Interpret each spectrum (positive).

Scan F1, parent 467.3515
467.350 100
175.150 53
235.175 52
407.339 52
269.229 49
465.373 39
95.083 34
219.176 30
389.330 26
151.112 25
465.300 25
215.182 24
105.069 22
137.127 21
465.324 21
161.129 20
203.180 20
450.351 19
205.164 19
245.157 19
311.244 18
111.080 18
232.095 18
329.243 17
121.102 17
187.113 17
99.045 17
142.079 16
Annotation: Best ion formula, uncertain: C31H47O3+. Much of the strong signal is not assigned to this ion. RT 479 s.

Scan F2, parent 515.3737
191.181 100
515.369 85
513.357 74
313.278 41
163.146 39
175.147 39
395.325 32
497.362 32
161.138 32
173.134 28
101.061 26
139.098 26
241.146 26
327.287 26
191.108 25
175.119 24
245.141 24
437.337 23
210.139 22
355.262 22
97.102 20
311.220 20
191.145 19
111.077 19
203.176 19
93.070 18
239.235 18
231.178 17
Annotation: Best ion formula, uncertain: C32H51O5+. This scan alone may not settle the call. RT 479 s.

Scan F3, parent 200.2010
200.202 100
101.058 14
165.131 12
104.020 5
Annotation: Best ion formula, uncertain: C12H26NO+. RT 479 s.

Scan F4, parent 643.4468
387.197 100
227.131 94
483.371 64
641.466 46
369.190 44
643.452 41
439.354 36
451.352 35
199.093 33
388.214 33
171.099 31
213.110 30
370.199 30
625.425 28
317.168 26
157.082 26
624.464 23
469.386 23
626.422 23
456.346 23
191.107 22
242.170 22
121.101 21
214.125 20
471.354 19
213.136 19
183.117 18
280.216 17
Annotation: Neutral losses: NH3 to 626.422. By mass alone: 121.101 C9H13+. RT 480 s.

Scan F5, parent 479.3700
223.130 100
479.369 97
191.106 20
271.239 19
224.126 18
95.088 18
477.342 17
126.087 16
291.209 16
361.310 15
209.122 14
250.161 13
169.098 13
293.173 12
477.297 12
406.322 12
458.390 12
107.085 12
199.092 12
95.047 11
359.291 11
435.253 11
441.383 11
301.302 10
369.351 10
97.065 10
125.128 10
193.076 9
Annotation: Best ion formula, uncertain: C29H51O5+. This scan alone may not settle the call. Much of the strong signal is not assigned to this ion. RT 481 s.

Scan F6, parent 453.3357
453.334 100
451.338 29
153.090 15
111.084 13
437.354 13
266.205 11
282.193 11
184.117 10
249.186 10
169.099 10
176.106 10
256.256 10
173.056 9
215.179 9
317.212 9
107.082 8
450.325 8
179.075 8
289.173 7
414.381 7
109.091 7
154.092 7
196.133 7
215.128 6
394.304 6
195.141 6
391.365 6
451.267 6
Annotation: Best ion formula, uncertain: C30H45O3+. RT 481 s.

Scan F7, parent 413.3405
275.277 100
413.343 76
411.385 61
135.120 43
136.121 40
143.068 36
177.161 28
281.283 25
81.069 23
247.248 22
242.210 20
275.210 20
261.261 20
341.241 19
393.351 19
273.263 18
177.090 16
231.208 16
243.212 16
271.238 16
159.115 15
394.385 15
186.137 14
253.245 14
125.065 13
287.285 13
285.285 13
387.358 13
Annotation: Best ion formula, uncertain: C28H45O2+. Much of the strong signal is not assigned to this ion. RT 482 s.

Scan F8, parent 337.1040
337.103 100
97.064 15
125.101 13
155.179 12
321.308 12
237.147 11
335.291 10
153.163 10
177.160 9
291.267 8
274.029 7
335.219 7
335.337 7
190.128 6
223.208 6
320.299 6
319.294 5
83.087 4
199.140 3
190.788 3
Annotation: Best ion formula, uncertain: C18H18NaO5+. This scan alone may not settle the call. RT 484 s.

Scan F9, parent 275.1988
215.180 100 C16H23+ (loss of C2H4O2)
275.202 38 C18H27O2+ precursor
231.136 12
132.089 10
216.188 10
207.138 9 C13H19O2+ (loss of C5H8)
232.114 9
133.105 3
Annotation: Best ion formula, uncertain: C18H27O2+. This scan alone may not settle the call. RT 485 s.
Structure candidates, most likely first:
- 3-(4-non-1-enylphenyl)propanoic acid, CCCCCCCC=Cc1ccc(CCC(=O)O)cc1 as [M+H]+ (6%)
- CC(=O)OCC12COCC(C3=CCCC(C)(C)C3C1)C2C as [M+H-H2O]+ (4%)
- not listed (90%)

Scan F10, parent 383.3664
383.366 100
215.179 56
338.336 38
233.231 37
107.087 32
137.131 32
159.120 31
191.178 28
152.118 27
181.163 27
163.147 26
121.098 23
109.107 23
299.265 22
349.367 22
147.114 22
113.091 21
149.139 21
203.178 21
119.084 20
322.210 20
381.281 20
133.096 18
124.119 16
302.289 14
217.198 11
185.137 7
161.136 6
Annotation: Best ion formula, uncertain: C28H47+. Much of the strong signal is not assigned to this ion. RT 485 s.

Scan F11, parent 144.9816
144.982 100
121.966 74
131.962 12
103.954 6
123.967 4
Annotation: Reads as inorganic or metal-containing ion. RT 486 s.

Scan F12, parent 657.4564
383.205 100 C20H31O7+
401.217 81 C20H33O8+
227.128 71 C12H19O4+
213.113 67 C11H17O4+
639.452 56
483.367 39 C28H51O6+ (loss of C8H14O4)
469.347 21
384.212 19
189.112 17 C9H17O4+
470.353 16
640.452 16
171.103 14
228.131 12
655.453 11
484.362 11
313.270 9
125.097 8 C8H13O+
175.093 7
402.216 7
245.141 7
485.371 7
214.117 6
231.130 6
203.127 6 C10H19O4+
81.034 5 C5H5O+
126.101 5
287.155 5
125.064 4
Annotation: Best ion formula, uncertain: C36H65O10+. RT 488 s.

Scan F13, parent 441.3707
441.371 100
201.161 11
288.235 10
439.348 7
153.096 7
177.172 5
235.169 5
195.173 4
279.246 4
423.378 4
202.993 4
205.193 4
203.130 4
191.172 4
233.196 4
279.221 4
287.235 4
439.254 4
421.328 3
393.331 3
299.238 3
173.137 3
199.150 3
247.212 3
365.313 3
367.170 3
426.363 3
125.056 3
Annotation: The ion is C30H49O2+. This scan alone may not settle the call. RT 489 s.

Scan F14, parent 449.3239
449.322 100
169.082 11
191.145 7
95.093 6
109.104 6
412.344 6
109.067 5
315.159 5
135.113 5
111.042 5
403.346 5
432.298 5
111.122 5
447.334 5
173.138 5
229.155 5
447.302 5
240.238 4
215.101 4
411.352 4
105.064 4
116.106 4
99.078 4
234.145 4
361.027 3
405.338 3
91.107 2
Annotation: Best ion formula, uncertain: C25H46NaO5+. Another ion of the same compound would help confirm this. RT 489 s.

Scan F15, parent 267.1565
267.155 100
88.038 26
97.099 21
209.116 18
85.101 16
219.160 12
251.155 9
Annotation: Best ion formula, uncertain: C13H24NaO4+. This scan alone may not settle the call. RT 490 s.

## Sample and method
Acquired on: maXis
Study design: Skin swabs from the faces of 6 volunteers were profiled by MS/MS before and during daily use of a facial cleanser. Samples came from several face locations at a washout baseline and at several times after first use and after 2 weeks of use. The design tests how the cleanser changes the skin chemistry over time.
Run type: blank
Data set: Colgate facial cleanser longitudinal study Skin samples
